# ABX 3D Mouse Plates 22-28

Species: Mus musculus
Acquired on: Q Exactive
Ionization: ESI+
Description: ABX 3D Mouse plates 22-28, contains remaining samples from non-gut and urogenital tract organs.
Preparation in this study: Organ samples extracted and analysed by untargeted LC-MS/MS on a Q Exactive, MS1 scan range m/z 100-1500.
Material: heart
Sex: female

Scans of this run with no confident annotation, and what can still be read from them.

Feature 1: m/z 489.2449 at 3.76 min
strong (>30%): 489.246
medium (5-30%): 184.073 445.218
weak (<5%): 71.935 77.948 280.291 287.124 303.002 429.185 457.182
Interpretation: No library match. Candidate ion formulas, none certain: C25H38NaO8+ (score 0.08, explains 50%).

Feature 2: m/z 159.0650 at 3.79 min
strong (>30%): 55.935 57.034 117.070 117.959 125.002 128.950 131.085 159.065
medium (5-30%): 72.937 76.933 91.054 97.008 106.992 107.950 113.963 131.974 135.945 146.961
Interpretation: Ion formula C7H11O4+; adduct and structure open. A better scan would help confirm this.

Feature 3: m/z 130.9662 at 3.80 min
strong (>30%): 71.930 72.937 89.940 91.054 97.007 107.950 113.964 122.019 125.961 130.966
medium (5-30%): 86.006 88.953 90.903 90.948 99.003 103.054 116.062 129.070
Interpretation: Probably not a sample metabolite as such: iron adduct ion, FeC2H5NO2+.

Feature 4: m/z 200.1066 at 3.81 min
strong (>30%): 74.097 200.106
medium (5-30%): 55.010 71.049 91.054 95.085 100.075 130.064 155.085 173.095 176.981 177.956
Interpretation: Ion formula C13H14NO+; adduct and structure open.

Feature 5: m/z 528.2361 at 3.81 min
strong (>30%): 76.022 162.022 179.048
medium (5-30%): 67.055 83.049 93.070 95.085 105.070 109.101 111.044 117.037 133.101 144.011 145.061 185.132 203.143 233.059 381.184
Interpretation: Assigned ions: 162.022 C5H8NO3S+, 145.061 C5H9N2O3+, 76.022 C2H6NS+. C24H38N3O8S+; most likely C24H37N3O8S as [M+H]+. No structure assigned. Likely class: Carboxylic acids and derivatives.
Ranked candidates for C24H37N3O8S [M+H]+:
CCCCCC(O)(CO)C(SCC(NC(=O)CCC(N)C(=O)O)C(=O)NCC(=O)O)c1ccccc1 16%
other 84%

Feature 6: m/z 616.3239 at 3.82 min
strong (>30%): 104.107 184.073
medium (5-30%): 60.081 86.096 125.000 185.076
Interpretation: Main product ions: 184.073 C5H15NO4P+, 104.107 C5H14NO+, 86.096 C5H12N+, 60.081 C3H10N+. A weak lead: LPC 22:6;O3, C30H50NO10P, [M+H]+.

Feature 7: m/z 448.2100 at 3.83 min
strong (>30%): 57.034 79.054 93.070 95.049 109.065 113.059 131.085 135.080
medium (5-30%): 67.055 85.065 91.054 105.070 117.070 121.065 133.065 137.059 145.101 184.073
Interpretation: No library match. Candidate ion formulas, none certain: C19H34N3O7S+ (score 0.44, explains 100%); C27H30NO5+ (score 0.40, explains 100%). Small ions: 135.080 C9H11O+, 131.085 C10H11+, 113.059 C6H9O2+, 109.065 C7H9O+, 95.049 C6H7O+, 93.070 C7H9+, 79.054 C6H7+, 57.034 C3H5O+.

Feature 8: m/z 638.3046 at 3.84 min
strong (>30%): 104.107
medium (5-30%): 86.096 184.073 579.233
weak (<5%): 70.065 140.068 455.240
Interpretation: A weak lead: LPC 22:6;O3, C30H50NO10P, [M+Na]+. This ion alone may not settle the call.

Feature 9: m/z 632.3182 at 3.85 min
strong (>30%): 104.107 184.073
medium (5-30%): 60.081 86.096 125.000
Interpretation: Ion formula probably C30H51NO11P+. This ion alone may not settle the call.

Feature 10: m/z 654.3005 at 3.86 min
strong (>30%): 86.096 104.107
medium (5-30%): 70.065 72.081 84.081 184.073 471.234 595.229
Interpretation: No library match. Candidate ion formulas, none certain: C34H44N3O10+ (score 0.12, explains 78%). Small ions: 104.107 C5H14NO+, 86.096 C5H12N+, 84.081 C5H10N+, 72.081 C4H10N+, 70.065 C4H8N+. Commonly read as 104.107 (choline), though other structures fit.

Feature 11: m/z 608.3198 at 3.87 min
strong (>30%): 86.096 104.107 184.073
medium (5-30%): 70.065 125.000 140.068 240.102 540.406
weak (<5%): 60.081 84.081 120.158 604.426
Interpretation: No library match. Candidate ion formulas, none certain: C33H47NNaO8+ (score 0.10, explains 80%). Small ions: 104.107 C5H14NO+, 86.096 C5H12N+, 70.065 C4H8N+. Commonly read as 104.107 (choline), though other structures fit.

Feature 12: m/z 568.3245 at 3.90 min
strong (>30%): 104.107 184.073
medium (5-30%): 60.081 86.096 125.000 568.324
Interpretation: Peaks explained: 184.073 C5H15NO4P+, 125.000 C2H6O4P+, 104.107 C5H14NO+, 86.096 C5H12N+, 60.081 C3H10N+. A weak lead: PC 18:1;O2, C26H50NO10P, [M+H]+.

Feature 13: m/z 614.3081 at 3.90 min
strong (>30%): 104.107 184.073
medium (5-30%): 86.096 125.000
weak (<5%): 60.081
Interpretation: Assigned ions: 184.073 C5H15NO4P+, 125.000 C2H6O4P+, 104.107 C5H14NO+, 86.096 C5H12N+. Ion formula probably C30H49NO10P+. Likely class: Glycerophospholipids.

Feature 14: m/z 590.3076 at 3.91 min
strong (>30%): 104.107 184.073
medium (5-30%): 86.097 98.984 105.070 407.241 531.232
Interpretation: Ion formula probably C28H49NO10P+. A better scan would help confirm this.

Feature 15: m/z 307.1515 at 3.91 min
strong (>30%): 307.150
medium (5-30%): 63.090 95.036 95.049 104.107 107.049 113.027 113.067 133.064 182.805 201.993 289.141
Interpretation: Ion formula probably C15H24NaO5+. A better scan would help confirm this.

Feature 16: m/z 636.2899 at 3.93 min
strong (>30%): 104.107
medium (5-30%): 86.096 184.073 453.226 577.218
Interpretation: Ion formula probably C30H48NNaO10P+. This ion alone may not settle the call.

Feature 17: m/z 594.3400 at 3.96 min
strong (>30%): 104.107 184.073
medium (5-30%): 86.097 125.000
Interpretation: Ion formula probably C28H53NO10P+. A better scan would help confirm this.

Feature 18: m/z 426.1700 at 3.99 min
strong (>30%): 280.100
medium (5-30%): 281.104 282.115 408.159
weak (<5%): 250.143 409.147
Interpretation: Fragments: 408.159 C19H26N3O5S+, 282.115 C14H20NO3S+, 280.100 C14H18NO3S+, 250.143 C14H20NO3+. Ion formula probably C19H28N3O6S+.
Ranked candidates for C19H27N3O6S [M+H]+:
NC(CCC(=O)NC(CSCCCc1ccccc1)C(=O)NCC(=O)O)C(=O)O 18%
other 82%

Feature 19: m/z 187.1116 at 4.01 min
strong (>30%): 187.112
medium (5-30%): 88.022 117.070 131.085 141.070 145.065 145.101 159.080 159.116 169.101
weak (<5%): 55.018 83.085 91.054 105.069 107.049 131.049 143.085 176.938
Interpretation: Fragments: 169.101 C13H13+, 131.085 C10H11+. Ion formula C13H15O+; adduct and structure open.

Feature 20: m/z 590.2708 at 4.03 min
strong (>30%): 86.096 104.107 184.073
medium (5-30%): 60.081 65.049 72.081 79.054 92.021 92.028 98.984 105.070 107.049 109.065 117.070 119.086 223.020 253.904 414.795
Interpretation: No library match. Candidate ion formulas, none certain: C32H41NNaO8+ (score 0.36, explains 76%). Small ions: 119.086 C9H11+, 117.070 C9H9+, 109.065 C7H9O+, 107.049 C7H7O+, 105.070 C8H9+, 104.107 C5H14NO+, 86.096 C5H12N+, 72.081 C4H10N+. Commonly read as 104.107 (choline), though other structures fit.

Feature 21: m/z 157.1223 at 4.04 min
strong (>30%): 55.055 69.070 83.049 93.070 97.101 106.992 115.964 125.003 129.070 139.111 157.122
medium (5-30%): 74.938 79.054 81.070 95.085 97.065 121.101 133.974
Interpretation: Main product ions: 83.049 C5H7O+, 69.070 C5H9+. C9H17O2+; most likely C9H16O2 as [M+H]+. No structure assigned.
Ranked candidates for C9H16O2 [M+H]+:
Delta-nonalactone, CCCCC1CCCC(=O)O1 10%
other 90%

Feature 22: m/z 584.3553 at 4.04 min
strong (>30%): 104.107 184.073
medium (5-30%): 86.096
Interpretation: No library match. Candidate ion formulas, none certain: C32H51NNaO7+ (score 0.08, explains 76%). Small ions: 104.107 C5H14NO+, 86.096 C5H12N+. Commonly read as 104.107 (choline), though other structures fit.

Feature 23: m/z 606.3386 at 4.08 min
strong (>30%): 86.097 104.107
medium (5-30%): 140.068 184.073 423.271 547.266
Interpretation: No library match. Candidate ion formulas, none certain: C34H49NNaO7+ (score 0.28, explains 75%). Neutral losses: C3H9N to 547.266. Small ions: 104.107 C5H14NO+, 86.097 C5H12N+. Commonly read as 104.107 (choline), though other structures fit.

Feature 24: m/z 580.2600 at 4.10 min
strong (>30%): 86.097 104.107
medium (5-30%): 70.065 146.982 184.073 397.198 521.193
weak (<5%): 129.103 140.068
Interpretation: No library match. No confident formula. Small ions: 104.107 C5H14NO+, 86.097 C5H12N+, 70.065 C4H8N+. Commonly read as 104.107 (choline), though other structures fit.

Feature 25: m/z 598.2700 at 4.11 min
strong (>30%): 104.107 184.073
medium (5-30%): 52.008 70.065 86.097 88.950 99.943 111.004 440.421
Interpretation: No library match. No confident formula. Small ions: 104.107 C5H14NO+, 86.097 C5H12N+, 70.065 C4H8N+. Commonly read as 104.107 (choline), though other structures fit.
